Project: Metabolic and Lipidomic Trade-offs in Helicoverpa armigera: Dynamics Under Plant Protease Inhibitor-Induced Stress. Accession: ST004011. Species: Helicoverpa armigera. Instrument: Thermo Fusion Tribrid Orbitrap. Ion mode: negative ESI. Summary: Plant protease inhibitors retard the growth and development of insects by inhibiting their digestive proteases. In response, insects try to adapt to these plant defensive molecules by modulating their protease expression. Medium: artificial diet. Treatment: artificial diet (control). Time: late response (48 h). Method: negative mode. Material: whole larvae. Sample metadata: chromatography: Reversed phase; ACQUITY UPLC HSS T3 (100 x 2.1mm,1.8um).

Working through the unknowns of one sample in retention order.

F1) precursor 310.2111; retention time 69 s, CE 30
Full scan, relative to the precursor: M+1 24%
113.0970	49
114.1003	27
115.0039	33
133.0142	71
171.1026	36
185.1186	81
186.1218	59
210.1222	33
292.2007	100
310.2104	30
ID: Ion formula C18H29O4-; adduct and structure open. What was isolated is the M+1 isotope of that ion.

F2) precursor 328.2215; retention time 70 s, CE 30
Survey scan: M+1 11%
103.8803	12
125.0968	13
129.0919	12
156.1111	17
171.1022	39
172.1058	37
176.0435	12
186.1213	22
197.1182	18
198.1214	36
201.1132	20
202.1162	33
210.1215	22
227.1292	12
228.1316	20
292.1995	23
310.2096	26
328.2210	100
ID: Ion formula C18H31O5-; adduct and structure open. What was isolated is the M+1 isotope of that ion.

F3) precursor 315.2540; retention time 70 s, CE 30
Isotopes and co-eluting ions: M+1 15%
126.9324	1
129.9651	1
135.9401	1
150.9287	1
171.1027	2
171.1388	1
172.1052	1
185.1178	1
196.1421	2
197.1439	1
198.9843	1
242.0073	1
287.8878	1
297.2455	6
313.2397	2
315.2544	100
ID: Ion formula C18H35O4-; adduct and structure open.

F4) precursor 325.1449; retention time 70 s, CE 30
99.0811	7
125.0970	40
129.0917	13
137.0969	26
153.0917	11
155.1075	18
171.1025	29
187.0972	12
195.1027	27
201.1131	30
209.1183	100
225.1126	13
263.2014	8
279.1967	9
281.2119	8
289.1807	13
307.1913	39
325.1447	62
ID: Ion C20H21O4-, likely [M-H]- of C20H22O4; structure open. The spectrum may be mixed.
Peak assignments: 99.0811 C6H11O-; 125.0970 C8H13O-; 129.0917 C7H13O2-; 137.0969 C9H13O-; 153.0917 C9H13O2-; 155.1075 C9H15O2-; 171.1025 C9H15O3-; 187.0972 C9H15O4-; 195.1027 C11H15O3-; 209.1183 C12H17O3-; 225.1126 C12H17O4-; 325.1447 C20H21O4- (precursor)

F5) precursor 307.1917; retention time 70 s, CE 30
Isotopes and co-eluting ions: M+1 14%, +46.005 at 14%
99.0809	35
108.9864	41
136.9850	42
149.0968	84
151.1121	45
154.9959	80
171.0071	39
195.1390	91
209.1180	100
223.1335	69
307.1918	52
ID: Best ion formula, uncertain: C18H27O4-.
Peak assignments: 99.0809 C6H11O-; 149.0968 C10H13O-; 151.1121 C10H15O-; 195.1390 C12H19O2-; 209.1180 C12H17O3- loss of C6H10O; 223.1335 C13H19O3- loss of C5H8O; 307.1918 C18H27O4- (precursor)

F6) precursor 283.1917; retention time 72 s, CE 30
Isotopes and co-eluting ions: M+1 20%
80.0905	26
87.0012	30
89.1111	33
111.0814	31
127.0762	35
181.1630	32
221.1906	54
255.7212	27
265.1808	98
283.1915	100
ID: A weak lead: FA 16:2;O2, C16H28O4, [M-H]-.
Peak assignments: 111.0814 C7H11O-; 127.0762 C7H11O2-; 221.1906 C15H25O- loss of CH2O3; 265.1808 C16H25O3- loss of H2O; 283.1915 C16H27O4- (precursor)

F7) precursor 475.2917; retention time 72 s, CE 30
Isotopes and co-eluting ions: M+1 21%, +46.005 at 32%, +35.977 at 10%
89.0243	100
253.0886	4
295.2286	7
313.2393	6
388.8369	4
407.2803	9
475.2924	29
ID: Best ion formula, uncertain: C24H43O9-.
Peak assignments: 89.0243 C3H5O3-; 253.0886 C16H13O3-; 295.2286 C18H31O3-; 313.2393 C18H33O4-; 475.2924 C24H43O9- (precursor)

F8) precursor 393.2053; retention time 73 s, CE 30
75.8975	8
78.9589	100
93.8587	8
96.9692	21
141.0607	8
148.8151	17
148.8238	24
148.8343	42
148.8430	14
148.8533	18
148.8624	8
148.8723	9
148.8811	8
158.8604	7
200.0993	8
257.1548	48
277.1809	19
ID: Ion formula C18H34O7P-; adduct and structure open. This scan alone may not settle the call. The spectrum may be mixed.
Peak assignments: 78.9589 O3P-; 96.9692 H2O4P-; 257.1548 C17H21O2-; 277.1809 C17H25O3-

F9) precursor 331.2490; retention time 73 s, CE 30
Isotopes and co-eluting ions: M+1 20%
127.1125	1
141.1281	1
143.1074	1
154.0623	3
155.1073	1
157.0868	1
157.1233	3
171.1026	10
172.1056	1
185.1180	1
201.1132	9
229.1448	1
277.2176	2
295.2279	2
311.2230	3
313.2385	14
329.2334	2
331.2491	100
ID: Ion C18H35O5-, likely [M-H]- of C18H36O5; structure open. Likely class: Fatty Acyls.
Ranked candidates for C18H36O5 [M-H]-: 9,10,13-trihydroxystearic acid, CCCCCC(O)CCC(O)C(O)CCCCCCCC(=O)O 0.30; 9,10,12-trihydroxyoctadecanoic acid, CCCCCCC(O)CC(O)C(O)CCCCCCCC(=O)O 0.03; 9,12,13-trihydroxyoctadecanoic acid, CCCCCC(O)C(O)CCC(O)CCCCCCCC(=O)O (in silico) 0.03; other 0.64
Peak assignments: 127.1125 C8H15O-; 141.1281 C9H17O-; 143.1074 C8H15O2-; 155.1073 C9H15O2-; 157.0868 C8H13O3-; 157.1233 C9H17O2-; 171.1026 C9H15O3-; 185.1180 C10H17O3-; 201.1132 C10H17O4-; 229.1448 C12H21O4-; 277.2176 C18H29O2- loss of 3 H2O; 295.2279 C18H31O3- loss of 2 H2O; 313.2385 C18H33O4- loss of H2O; 331.2491 C18H35O5- (precursor)

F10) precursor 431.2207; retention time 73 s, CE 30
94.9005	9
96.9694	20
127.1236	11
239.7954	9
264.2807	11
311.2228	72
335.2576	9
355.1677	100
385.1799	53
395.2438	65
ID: [M+Cl]- of C22H36O6; best candidate, uncertain: CC(C)(C)c1cc(CCC(=O)OCC(CO)(CO)CO)cc(C(C)(C)C)c1O. Another ion of the same compound would help confirm this. The spectrum may be mixed.
Peak assignments: 96.9694 CH2ClO3-; 311.2228 C18H31O4-; 335.2576 C21H35O3- loss of CHClO3; 355.1677 C19H28ClO4- loss of C3H8O2; 385.1799 C20H30ClO5- loss of C2H6O; 395.2438 C22H35O6- loss of HCl

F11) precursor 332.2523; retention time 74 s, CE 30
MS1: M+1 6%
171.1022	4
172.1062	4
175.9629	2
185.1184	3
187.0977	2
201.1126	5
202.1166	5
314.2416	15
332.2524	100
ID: Ion formula C18H35O5-; adduct and structure open. What was isolated is the M+1 isotope of that ion.

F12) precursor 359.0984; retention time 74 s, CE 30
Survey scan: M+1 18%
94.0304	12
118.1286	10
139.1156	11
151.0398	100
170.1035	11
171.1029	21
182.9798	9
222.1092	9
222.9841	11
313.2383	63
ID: Ion C15H19O10-, likely [M+HCOO]- of C14H18O8; structure open. This scan alone may not settle the call.
Ranked candidates for C14H18O8 [M+HCOO]-: COC(=O)c1ccc(OC2OC(CO)C(O)C(O)C2O)cc1 0.10; other 0.90
Peak assignments: 151.0398 C8H7O3-; 171.1029 C9H15O3-

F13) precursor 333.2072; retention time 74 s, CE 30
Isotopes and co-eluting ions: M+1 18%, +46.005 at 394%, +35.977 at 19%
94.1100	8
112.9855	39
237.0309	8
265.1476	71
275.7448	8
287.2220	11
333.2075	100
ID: Best ion formula, uncertain: C20H29O4-. Possibly formed in the source.

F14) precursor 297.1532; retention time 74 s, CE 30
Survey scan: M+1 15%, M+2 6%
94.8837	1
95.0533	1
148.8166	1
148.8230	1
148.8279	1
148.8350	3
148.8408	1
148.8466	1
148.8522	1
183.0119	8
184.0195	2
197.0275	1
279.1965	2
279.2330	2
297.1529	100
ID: Tentatively C10-LAS, CCCCCCC(CCC)c1ccc(S(=O)(=O)O)cc1 or a related isomer (C16H26O3S, [M-H]-).

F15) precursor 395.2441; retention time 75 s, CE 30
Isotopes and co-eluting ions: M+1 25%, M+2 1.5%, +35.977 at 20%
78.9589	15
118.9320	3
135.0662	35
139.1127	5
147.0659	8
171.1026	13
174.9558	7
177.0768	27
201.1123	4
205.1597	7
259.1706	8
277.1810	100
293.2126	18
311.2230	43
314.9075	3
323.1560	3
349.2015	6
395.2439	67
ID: [M-H]- of C22H36O6; best candidate, uncertain: CC(C)(C)c1cc(CCC(=O)OCC(CO)(CO)CO)cc(C(C)(C)C)c1O.
Ranked candidates for C22H36O6 [M-H]-: CC(C)(C)c1cc(CCC(=O)OCC(CO)(CO)CO)cc(C(C)(C)C)c1O 0.64; other 0.36
Peak assignments: 135.0662 C5H11O4-; 139.1127 C9H15O-; 147.0659 C6H11O4-; 171.1026 C9H15O3-; 177.0768 C7H13O5-; 201.1123 C10H17O4-; 205.1597 C14H21O-; 259.1706 C17H23O2-; 277.1810 C17H25O3-; 293.2126 C18H29O3-; 311.2230 C18H31O4- loss of C4H4O2; 349.2015 C20H29O5- loss of C2H6O; 395.2439 C22H35O6- (precursor)

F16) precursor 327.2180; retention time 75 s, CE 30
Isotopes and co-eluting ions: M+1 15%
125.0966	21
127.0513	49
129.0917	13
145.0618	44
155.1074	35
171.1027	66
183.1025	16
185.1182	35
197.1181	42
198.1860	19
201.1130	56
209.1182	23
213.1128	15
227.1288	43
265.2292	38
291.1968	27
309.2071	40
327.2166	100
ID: Ion C18H31O5-, likely [M-H]- of C18H32O5; structure open.
Peak assignments: 125.0966 C8H13O-; 129.0917 C7H13O2-; 155.1074 C9H15O2-; 171.1027 C9H15O3-; 183.1025 C10H15O3-; 185.1182 C10H17O3-; 197.1181 C11H17O3-; 201.1130 C10H17O4-; 209.1182 C12H17O3-; 213.1128 C11H17O4-; 227.1288 C12H19O4-; 291.1968 C18H27O3- loss of 2 H2O; 309.2071 C18H29O4- loss of H2O; 327.2166 C18H31O5- (precursor)

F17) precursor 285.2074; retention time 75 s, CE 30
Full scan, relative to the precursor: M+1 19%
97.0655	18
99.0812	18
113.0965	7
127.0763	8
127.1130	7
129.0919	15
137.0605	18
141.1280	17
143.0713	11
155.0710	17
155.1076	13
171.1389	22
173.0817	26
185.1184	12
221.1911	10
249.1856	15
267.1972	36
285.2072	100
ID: Ion C16H29O4-, likely [M-H]- of C16H30O4; structure open. Likely class: Fatty Acyls.
Peak assignments: 97.0655 C6H9O-; 99.0812 C6H11O-; 113.0965 C7H13O-; 127.0763 C7H11O2-; 127.1130 C8H15O-; 129.0919 C7H13O2-; 137.0605 C8H9O2-; 141.1280 C9H17O-; 143.0713 C7H11O3-; 155.0710 C8H11O3-; 155.1076 C9H15O2-; 171.1389 C10H19O2-; 173.0817 C8H13O4-; 185.1184 C10H17O3-; 221.1911 C15H25O- loss of CH2O2 + H2O; 249.1856 C16H25O2- loss of 2 H2O; 267.1972 C16H27O3- loss of H2O; 285.2072 C16H29O4- (precursor)

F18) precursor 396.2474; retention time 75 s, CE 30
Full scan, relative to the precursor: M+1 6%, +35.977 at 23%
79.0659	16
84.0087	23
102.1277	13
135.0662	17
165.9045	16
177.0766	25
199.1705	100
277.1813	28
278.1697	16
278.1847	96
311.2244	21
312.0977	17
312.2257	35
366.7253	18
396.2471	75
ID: Best ion formula, uncertain: C22H35O6-. What was isolated is the M+1 isotope of that ion.

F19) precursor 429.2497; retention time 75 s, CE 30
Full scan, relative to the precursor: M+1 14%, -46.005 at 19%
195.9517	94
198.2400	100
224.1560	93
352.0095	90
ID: Best ion formula, uncertain: C22H37O8-. This scan alone may not settle the call. Some main peaks are unassigned, so the spectrum may be mixed.

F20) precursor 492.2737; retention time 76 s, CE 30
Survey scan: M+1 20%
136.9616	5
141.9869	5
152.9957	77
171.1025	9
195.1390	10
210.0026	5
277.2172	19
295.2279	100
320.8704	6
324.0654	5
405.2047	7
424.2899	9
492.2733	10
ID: A weak lead: LPE 18:2;O, C23H44NO8P, [M-H]-.
Peak assignments: 152.9957 C3H6O5P-; 171.1025 C9H15O3-; 195.1390 C12H19O2-; 277.2172 C18H29O2-; 295.2279 C18H31O3-; 405.2047 C19H34O7P- loss of C4H9NO; 492.2733 C23H43NO8P- (precursor)

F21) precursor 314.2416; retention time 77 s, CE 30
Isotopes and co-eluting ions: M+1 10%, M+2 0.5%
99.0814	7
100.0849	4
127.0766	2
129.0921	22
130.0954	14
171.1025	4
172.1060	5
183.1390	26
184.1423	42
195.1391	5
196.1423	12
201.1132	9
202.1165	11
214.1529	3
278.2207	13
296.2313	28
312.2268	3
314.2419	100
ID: Best ion formula, uncertain: C18H33O4-. What was isolated is the M+1 isotope of that ion.

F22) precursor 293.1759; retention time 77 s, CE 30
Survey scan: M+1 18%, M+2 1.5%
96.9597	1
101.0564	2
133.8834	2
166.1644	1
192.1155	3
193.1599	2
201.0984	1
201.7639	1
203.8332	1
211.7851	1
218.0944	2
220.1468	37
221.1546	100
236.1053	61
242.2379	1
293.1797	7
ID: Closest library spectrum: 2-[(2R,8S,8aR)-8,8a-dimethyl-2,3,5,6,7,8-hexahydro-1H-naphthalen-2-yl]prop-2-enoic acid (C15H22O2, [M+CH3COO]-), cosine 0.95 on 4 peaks; too weak to name it. Ranked ion formulas (unconfirmed): C17H25O4- 0.87.

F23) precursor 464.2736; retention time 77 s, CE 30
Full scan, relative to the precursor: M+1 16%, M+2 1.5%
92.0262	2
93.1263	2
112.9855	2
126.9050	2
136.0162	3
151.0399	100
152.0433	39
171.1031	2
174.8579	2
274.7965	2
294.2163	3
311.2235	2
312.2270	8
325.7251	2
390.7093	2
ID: Ion C26H39O7-, likely [M-H]- of C26H40O7; structure open. What was isolated is the M+1 isotope of that ion.

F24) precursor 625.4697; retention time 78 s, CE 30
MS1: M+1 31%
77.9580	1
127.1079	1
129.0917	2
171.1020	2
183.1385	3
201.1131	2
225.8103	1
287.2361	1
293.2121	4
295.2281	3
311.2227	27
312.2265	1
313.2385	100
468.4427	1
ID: Ranked ion formulas (unconfirmed): C36H65O8- 0.86. Top candidate: [M-H]- of C36H66O8. Under C36H65O8-: peaks explained: 313.2385 C18H33O4-, 311.2227 C18H31O4-, 293.2121 C18H29O3-.

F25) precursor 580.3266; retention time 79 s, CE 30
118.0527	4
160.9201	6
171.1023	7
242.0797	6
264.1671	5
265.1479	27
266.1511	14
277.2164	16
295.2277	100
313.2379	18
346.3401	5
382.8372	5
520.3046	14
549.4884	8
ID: A weak lead: LPC 18:2;O, C26H50NO8P, [M+HCOO]-.
Peak assignments: 171.1023 C9H15O3-; 242.0797 C7H17NO6P-; 265.1479 C18H19NO-•; 266.1511 C11H25NO4P-; 277.2164 C18H29O2-; 295.2277 C18H31O3-; 313.2379 C18H33O4-; 520.3046 C25H47NO8P- loss of C2H4O2
